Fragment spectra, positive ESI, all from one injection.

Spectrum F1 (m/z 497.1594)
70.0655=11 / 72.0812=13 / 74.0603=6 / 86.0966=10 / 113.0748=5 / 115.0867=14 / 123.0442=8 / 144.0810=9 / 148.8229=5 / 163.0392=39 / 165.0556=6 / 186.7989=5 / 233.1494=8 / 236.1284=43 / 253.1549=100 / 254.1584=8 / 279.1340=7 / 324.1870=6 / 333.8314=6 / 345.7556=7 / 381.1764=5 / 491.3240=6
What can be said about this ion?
Low-mass fragments fit 144.0810 C10H10N+, 123.0442 C7H7O2+, 115.0867 C5H11N2O+, 86.0966 C5H12N+, 74.0603 C3H8NO+, 72.0812 C4H10N+, 70.0655 C4H8N+. Candidate ion formulas, none certain: C22H29N2O9S+, score 0.48. It comes off at 79 s.

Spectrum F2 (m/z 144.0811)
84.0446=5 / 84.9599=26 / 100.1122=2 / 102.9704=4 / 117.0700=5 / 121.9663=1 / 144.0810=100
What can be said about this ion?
Tentative composition C10H10N+. It comes off at 79 s.

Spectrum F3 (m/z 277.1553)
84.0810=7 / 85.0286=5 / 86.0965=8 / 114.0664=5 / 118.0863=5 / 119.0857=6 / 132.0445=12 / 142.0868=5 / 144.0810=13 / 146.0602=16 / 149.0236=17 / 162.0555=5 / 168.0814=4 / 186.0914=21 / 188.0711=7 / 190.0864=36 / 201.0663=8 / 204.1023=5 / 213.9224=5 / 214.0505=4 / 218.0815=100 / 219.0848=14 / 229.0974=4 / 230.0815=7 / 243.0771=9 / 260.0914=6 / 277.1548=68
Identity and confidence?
Tentative composition C15H21N2O3+. Confidence 0.59. It comes off at 80 s.
Annotated peaks: m/z 84.0810 C5H10N+; m/z 85.0286 C4H5O2+; m/z 86.0965 C5H12N+; m/z 118.0863 C5H12NO2+; m/z 119.0857 C9H11+; m/z 132.0445 C8H6NO+; m/z 142.0868 C7H12NO2+; m/z 144.0810 C10H10N+; m/z 146.0602 C9H8NO+; m/z 149.0236 C8H5O3+; m/z 162.0555 C9H8NO2+; m/z 168.0814 C12H10N+; m/z 186.0914 C12H12NO+ (loss of C3H9NO2); m/z 188.0711 C11H10NO2+ (loss of C4H11NO); m/z 190.0864 C11H12NO2+ (loss of C4H9NO); m/z 204.1023 C12H14NO2+ (loss of C3H7NO); m/z 218.0815 C12H12NO3+ (loss of C3H9N); m/z 229.0974 C13H13N2O2+ (loss of C2H8O); m/z 277.1548 C15H21N2O3+ precursor

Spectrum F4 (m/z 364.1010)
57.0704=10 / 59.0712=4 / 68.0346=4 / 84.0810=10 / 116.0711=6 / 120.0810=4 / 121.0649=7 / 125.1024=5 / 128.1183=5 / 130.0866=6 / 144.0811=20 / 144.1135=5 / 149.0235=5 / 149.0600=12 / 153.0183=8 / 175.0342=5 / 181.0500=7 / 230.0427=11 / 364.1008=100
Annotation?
Low-mass fragments fit 144.1135 C6H14N3O+, 144.0811 C10H10N+, 130.0866 C6H12NO2+, 128.1183 C6H14N3+, 121.0649 C8H9O+, 120.0810 C8H10N+, 116.0711 C5H10NO2+, 84.0810 C5H10N+, 57.0704 C4H9+. Commonly read as 120.0810 (phenylalanine immonium), 84.0810 (lysine or pipecolate immonium), though other structures fit. It comes off at 81 s.

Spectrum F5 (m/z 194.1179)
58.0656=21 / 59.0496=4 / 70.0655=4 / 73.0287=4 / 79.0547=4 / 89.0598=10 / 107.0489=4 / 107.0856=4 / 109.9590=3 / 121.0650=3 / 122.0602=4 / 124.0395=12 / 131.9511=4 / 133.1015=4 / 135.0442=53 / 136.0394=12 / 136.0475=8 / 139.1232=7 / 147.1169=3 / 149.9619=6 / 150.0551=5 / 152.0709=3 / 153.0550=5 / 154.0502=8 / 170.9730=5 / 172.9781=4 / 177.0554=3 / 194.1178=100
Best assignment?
C11H16NO2+; most likely C11H15NO2 as [M+H]+. No structure assigned. Confidence 0.74. It comes off at 82 s.
Annotated peaks: m/z 58.0656 C3H8N+; m/z 59.0496 C3H7O+; m/z 70.0655 C4H8N+; m/z 73.0287 C3H5O2+; m/z 79.0547 C6H7+; m/z 107.0489 C7H7O+ (loss of C4H9NO); m/z 107.0856 C8H11+ (loss of C3H5NO2); m/z 121.0650 C8H9O+ (loss of C3H7NO); m/z 122.0602 C7H8NO+ (loss of C4H8O); m/z 124.0395 C6H6NO2+ (loss of C5H10); m/z 135.0442 C8H7O2+ (loss of C3H9N); m/z 136.0394 C7H6NO2+ (loss of C4H10); m/z 150.0551 C8H8NO2+ (loss of C3H8); m/z 152.0709 C8H10NO2+ (loss of C3H6); m/z 194.1178 C11H16NO2+ precursor

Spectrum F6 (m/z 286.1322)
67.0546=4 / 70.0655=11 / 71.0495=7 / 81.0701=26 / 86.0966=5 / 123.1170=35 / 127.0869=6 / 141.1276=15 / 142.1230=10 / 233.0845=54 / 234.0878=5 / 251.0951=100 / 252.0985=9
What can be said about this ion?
Tentative composition C10H24NO6S+. Confidence 0.70. It comes off at 82 s.
Annotated peaks: m/z 67.0546 C5H7+; m/z 71.0495 C4H7O+; m/z 81.0701 C6H9+; m/z 123.1170 C9H15+; m/z 141.1276 C9H17O+; m/z 233.0845 C10H17O4S+ (loss of 2 H2O + NH3); m/z 251.0951 C10H19O5S+ (loss of H2O + NH3)

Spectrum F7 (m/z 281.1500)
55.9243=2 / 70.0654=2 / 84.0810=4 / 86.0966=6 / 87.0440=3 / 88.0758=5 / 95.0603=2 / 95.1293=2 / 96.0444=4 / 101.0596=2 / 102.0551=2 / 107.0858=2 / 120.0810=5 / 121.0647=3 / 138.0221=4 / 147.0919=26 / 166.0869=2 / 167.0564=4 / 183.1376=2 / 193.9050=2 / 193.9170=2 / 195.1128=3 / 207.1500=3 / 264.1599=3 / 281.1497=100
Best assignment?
[M+H]+ of C14H20N2O4; a weak lead is COc1cc(C=CC(=O)NCC(O)CCN)ccc1O or something close to it. A better scan would help confirm this. Confidence 0.50. It comes off at 83 s.
Annotated peaks: m/z 70.0654 C4H8N+; m/z 84.0810 C5H10N+; m/z 86.0966 C5H12N+; m/z 87.0440 C4H7O2+; m/z 88.0758 C4H10NO+; m/z 95.0603 C5H7N2+; m/z 96.0444 C5H6NO+; m/z 101.0596 C5H9O2+; m/z 102.0551 C4H8NO2+; m/z 107.0858 C8H11+; m/z 120.0810 C8H10N+; m/z 121.0647 C8H9O+; m/z 147.0919 C9H11N2+; m/z 166.0869 C9H12NO2+; m/z 183.1376 C11H19O2+ (loss of C3H2N2O2); m/z 195.1128 C10H15N2O2+ (loss of C4H6O2); m/z 207.1500 C12H19N2O+ (loss of C2H2O3); m/z 281.1497 C14H21N2O4+ precursor
Possible structures for C14H20N2O4 [M+H]+ (probability): COc1cc(C=CC(=O)NCC(O)CCN)ccc1O, p=0.33; COc1cc(C=CC(O)=NCCC(O)CN)ccc1O, p=0.09; none of these, p=0.58

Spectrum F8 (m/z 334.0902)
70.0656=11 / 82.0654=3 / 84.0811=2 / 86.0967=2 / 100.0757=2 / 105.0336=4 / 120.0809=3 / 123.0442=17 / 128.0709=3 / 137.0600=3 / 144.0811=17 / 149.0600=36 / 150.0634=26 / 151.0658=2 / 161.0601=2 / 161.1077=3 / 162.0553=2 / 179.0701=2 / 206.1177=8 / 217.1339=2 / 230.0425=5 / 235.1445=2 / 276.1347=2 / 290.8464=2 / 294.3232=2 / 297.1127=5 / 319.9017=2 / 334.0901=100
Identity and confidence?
Low-mass fragments fit 144.0811 C10H10N+, 137.0600 C8H9O2+, 128.0709 C6H10NO2+, 123.0442 C7H7O2+, 120.0809 C8H10N+, 100.0757 C5H10NO+, 86.0967 C5H12N+, 84.0811 C5H10N+, 82.0654 C5H8N+, 70.0656 C4H8N+. Commonly read as 70.0656 (proline immonium), though other structures fit. It comes off at 83 s.

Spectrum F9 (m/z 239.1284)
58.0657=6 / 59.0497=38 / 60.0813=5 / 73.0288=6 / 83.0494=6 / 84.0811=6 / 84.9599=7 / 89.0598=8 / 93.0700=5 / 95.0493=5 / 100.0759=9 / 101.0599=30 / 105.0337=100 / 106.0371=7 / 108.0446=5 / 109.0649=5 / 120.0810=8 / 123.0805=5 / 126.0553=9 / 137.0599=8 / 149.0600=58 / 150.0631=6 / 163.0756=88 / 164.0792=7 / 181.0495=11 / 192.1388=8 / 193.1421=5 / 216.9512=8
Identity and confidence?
Tentative composition C13H19O4+. Confidence 0.71. It comes off at 84 s.
Annotated peaks: m/z 59.0497 C3H7O+; m/z 73.0288 C3H5O2+; m/z 83.0494 C5H7O+; m/z 89.0598 C4H9O2+; m/z 93.0700 C7H9+; m/z 95.0493 C6H7O+; m/z 101.0599 C5H9O2+; m/z 105.0337 C7H5O+; m/z 109.0649 C7H9O+; m/z 123.0805 C8H11O+; m/z 137.0599 C8H9O2+; m/z 149.0600 C9H9O2+ (loss of C4H10O2); m/z 163.0756 C10H11O2+ (loss of C3H8O2); m/z 181.0495 C9H9O4+ (loss of C4H10)

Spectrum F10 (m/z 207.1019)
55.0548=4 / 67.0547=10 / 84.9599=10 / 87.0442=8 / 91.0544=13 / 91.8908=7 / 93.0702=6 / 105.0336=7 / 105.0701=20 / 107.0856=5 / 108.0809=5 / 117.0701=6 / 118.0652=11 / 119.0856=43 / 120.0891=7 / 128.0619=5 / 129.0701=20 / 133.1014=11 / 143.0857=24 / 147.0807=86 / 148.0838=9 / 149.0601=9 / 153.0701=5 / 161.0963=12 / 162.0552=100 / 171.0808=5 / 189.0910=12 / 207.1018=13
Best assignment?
The ion is C12H15O3+. Confidence 1.00. It comes off at 86 s.
Annotated peaks: m/z 55.0548 C4H7+; m/z 67.0547 C5H7+; m/z 87.0442 C4H7O2+; m/z 91.0544 C7H7+; m/z 93.0702 C7H9+; m/z 105.0336 C7H5O+; m/z 105.0701 C8H9+; m/z 107.0856 C8H11+; m/z 117.0701 C9H9+ (loss of C3H6O3); m/z 119.0856 C9H11+ (loss of C3H4O3); m/z 129.0701 C10H9+ (loss of C2H6O3); m/z 143.0857 C11H11+ (loss of CH2O2 + H2O); m/z 147.0807 C10H11O+ (loss of C2H4O2); m/z 149.0601 C9H9O2+ (loss of C3H6O); m/z 153.0701 C12H9+ (loss of 3 H2O); m/z 161.0963 C11H13O+ (loss of CH2O2); m/z 171.0808 C12H11O+ (loss of 2 H2O); m/z 189.0910 C12H13O2+ (loss of H2O); m/z 207.1018 C12H15O3+ precursor
Possible structures for C12H14O3 [M+H]+ (probability): CC(=O)C=CC=CC=CC1CCC(=O)O1 (in silico), p=0.06; 1,5,5a,6,7,8a,9,9a-octahydroazuleno[6,7-b]furan-2,8-dione, O=C1CC2CC3C(=O)CCC3CC=C2O1, p=0.06; none of these, p=0.88

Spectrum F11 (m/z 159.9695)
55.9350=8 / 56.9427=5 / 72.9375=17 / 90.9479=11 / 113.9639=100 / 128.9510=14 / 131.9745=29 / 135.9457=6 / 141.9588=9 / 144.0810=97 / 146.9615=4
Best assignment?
Likely inorganic or metal-containing ion. Confidence 0.80. It comes off at 87 s.

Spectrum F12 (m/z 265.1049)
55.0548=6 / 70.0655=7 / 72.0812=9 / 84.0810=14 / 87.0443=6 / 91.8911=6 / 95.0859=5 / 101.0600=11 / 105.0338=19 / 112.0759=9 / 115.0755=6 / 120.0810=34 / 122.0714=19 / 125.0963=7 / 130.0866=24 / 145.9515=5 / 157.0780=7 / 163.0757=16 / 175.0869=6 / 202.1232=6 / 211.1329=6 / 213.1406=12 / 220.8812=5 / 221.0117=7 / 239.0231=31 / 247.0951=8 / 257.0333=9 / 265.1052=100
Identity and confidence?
Precursor loses H2O to 247.0951. Low-mass fragments fit 130.0866 C6H12NO2+, 125.0963 C8H13O+, 122.0714 C6H8N3+, 120.0810 C8H10N+, 115.0755 C6H11O2+, 112.0759 C6H10NO+, 101.0600 C5H9O2+, 95.0859 C7H11+, 87.0443 C4H7O2+, 84.0810 C5H10N+, 72.0812 C4H10N+, 70.0655 C4H8N+, 55.0548 C4H7+. Commonly read as 120.0810 (phenylalanine immonium), 84.0810 (lysine or pipecolate immonium), 70.0655 (proline immonium), though other structures fit. It comes off at 87 s.

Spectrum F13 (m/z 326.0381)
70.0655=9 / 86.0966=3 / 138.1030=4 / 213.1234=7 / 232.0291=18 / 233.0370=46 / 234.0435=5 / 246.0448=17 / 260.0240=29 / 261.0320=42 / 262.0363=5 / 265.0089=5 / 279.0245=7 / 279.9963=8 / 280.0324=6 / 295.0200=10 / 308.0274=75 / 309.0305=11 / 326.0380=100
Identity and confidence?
Likely Urothion, CSc1c(C(O)CO)sc2nc3nc(N)[nH]c(=O)c3nc12 (C11H11N5O3S2, [M+H]+). Class: Pteridines and derivatives. Confidence 0.77. It comes off at 88 s.
Annotated peaks: m/z 70.0655 C4H8N+; m/z 232.0291 C9H6N5OS+ (loss of C2H6O2S); m/z 233.0370 C9H7N5OS+•; m/z 246.0448 C10H8N5OS+ (loss of CH4O2S); m/z 260.0240 C10H6N5O2S+ (loss of CH6OS); m/z 261.0320 C10H7N5O2S+•; m/z 279.9963 C9H6N5O2S2+ (loss of C2H6O); m/z 280.0324 C10H10N5OS2+ (loss of CH2O2); m/z 295.0200 C10H9N5O2S2+•; m/z 308.0274 C11H10N5O2S2+ (loss of H2O); m/z 326.0380 C11H12N5O3S2+ precursor
Possible structures for C11H11N5O3S2 [M+H]+ (probability): Urothion, CSc1c(C(O)CO)sc2nc3nc(N)[nH]c(=O)c3nc12, p=0.77; none of these, p=0.23

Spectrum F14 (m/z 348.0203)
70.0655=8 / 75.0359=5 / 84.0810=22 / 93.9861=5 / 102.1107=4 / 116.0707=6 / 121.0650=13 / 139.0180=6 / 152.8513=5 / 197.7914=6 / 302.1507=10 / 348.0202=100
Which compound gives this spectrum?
The ion is C11H11N5NaO3S2+. Another ion of the same compound would help confirm this. It comes off at 88 s.

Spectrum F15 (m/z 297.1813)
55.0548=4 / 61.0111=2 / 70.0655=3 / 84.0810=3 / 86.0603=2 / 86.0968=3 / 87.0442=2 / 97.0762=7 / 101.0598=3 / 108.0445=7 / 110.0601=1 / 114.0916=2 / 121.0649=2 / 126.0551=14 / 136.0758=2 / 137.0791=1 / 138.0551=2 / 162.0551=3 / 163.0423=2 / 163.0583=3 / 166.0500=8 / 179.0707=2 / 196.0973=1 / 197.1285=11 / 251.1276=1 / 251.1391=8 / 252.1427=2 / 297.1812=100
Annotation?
Tentative composition C15H25N2O4+. This spectrum alone may not be enough to confirm it. Confidence 0.67. It comes off at 89 s.
Annotated peaks: m/z 55.0548 C4H7+; m/z 70.0655 C4H8N+; m/z 84.0810 C5H10N+; m/z 86.0603 C4H8NO+; m/z 86.0968 C5H12N+; m/z 87.0442 C4H7O2+; m/z 97.0762 C5H9N2+; m/z 101.0598 C5H9O2+; m/z 108.0445 C6H6NO+; m/z 110.0601 C6H8NO+; m/z 114.0916 C6H12NO+; m/z 121.0649 C8H9O+; m/z 126.0551 C6H8NO2+; m/z 136.0758 C8H10NO+; m/z 138.0551 C7H8NO2+; m/z 162.0551 C9H8NO2+; m/z 166.0500 C8H8NO3+; m/z 179.0707 C10H11O3+; m/z 196.0973 C10H14NO3+; m/z 197.1285 C10H17N2O2+; m/z 251.1276 C14H19O4+ (loss of CH6N2); m/z 251.1391 C13H19N2O3+ (loss of C2H6O); m/z 297.1812 C15H25N2O4+ precursor

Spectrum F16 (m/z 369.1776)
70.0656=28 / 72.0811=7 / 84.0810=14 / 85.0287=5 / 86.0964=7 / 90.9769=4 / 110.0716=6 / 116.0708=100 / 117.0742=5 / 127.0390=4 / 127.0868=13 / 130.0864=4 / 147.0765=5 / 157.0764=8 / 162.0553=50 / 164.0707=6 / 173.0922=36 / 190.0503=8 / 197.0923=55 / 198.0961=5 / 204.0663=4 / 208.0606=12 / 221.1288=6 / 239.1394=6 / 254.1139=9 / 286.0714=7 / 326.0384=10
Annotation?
Tentative composition C16H25N4O6+. Confidence 0.62. It comes off at 89 s.
Annotated peaks: m/z 70.0656 C4H8N+; m/z 72.0811 C4H10N+; m/z 84.0810 C5H10N+; m/z 85.0287 C4H5O2+; m/z 86.0964 C5H12N+; m/z 110.0716 C5H8N3+; m/z 116.0708 C5H10NO2+; m/z 127.0390 C6H7O3+; m/z 127.0868 C6H11N2O+; m/z 130.0864 C6H12NO2+; m/z 147.0765 C5H11N2O3+; m/z 157.0764 C10H9N2+; m/z 162.0553 C9H8NO2+; m/z 164.0707 C9H10NO2+; m/z 173.0922 C7H13N2O3+; m/z 190.0503 C10H8NO3+; m/z 197.0923 C9H13N2O3+; m/z 204.0663 C11H10NO3+; m/z 208.0606 C10H10NO4+; m/z 221.1288 C12H17N2O2+; m/z 239.1394 C12H19N2O3+; m/z 254.1139 C11H16N3O4+

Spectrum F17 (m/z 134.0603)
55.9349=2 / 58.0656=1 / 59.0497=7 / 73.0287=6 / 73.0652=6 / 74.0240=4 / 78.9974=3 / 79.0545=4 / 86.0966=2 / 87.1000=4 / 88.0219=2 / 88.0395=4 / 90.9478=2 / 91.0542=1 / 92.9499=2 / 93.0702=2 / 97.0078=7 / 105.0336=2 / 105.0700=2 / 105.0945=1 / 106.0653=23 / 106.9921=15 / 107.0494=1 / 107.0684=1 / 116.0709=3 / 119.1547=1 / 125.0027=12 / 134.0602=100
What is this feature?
The ion is C8H8NO+. It comes off at 89 s.

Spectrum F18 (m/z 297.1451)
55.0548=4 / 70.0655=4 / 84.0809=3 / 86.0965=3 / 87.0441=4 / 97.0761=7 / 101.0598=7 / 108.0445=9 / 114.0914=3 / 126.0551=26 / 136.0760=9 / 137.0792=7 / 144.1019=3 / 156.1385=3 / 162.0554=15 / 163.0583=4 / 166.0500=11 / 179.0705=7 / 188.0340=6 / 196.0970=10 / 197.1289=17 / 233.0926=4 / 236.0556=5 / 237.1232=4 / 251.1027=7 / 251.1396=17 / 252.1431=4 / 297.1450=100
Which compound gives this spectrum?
C14H21N2O5+; most likely C14H20N2O5 as [M+H]+. No structure assigned. A better scan would help confirm this. Confidence 0.77. It comes off at 90 s.
Annotated peaks: m/z 55.0548 C4H7+; m/z 70.0655 C4H8N+; m/z 84.0809 C5H10N+; m/z 86.0965 C5H12N+; m/z 87.0441 C4H7O2+; m/z 97.0761 C5H9N2+; m/z 101.0598 C5H9O2+; m/z 108.0445 C6H6NO+; m/z 114.0914 C6H12NO+; m/z 126.0551 C6H8NO2+; m/z 136.0760 C8H10NO+; m/z 144.1019 C7H14NO2+; m/z 156.1385 C9H18NO+; m/z 162.0554 C9H8NO2+; m/z 166.0500 C8H8NO3+; m/z 179.0705 C10H11O3+; m/z 196.0970 C10H14NO3+; m/z 197.1289 C10H17N2O2+; m/z 233.0926 C12H13N2O3+ (loss of C2H8O2); m/z 237.1232 C12H17N2O3+ (loss of C2H4O2); m/z 251.1027 C12H15N2O4+ (loss of C2H6O); m/z 251.1396 C13H19N2O3+ (loss of CH2O2); m/z 297.1450 C14H21N2O5+ precursor

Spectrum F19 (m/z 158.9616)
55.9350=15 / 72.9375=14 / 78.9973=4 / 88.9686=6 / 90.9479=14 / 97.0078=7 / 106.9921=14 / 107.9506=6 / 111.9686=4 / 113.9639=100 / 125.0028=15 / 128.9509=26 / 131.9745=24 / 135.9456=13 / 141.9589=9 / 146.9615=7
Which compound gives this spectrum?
Likely inorganic or metal-containing ion. Confidence 0.80. It comes off at 91 s.

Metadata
Organism: Mus musculus
Instrument: Q Exactive
Preparation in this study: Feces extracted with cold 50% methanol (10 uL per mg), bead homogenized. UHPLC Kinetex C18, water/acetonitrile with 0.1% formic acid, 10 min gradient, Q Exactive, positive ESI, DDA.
Sample: method: C18 positive mode DDA Q Exactive; material: feces
Data set: Maternal Infant Mouse Antibiotics
MassIVE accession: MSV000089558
